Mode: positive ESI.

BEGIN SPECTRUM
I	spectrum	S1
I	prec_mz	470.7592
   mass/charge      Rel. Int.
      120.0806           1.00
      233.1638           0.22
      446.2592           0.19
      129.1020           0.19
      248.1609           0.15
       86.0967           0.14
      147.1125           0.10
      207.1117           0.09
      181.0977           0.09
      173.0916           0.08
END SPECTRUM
By mass alone: 147.1125 C6H15N2O2+, 120.0806 C8H10N+, 86.0967 C5H12N+. Formula: undetermined. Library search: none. Retention time: 3.6 min.

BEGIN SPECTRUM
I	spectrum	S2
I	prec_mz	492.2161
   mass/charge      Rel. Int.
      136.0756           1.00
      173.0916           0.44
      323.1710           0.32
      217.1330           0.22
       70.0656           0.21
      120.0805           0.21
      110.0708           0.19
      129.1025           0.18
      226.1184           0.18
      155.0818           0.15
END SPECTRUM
By mass alone: 155.0818 C7H11N2O2+, 129.1025 C6H13N2O+, 120.0805 C8H10N+, 70.0656 C4H8N+. Formula: undetermined. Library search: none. Retention time: 3.6 min.

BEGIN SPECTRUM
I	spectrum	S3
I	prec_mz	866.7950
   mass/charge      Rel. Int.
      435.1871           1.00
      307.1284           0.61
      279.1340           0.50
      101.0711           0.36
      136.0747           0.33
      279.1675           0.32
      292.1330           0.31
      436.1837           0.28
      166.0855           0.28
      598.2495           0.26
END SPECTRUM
By mass alone: 101.0711 C4H9N2O+. Formula: undetermined. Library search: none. Retention time: 3.7 min.

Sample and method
Organism or sample type: Homo sapiens
MS platform: maXis
Time: time point 1
Treatment: before tooth brushing
Extract: methanol
Material: saliva
Data set: SEED - Saliva Metabolomics
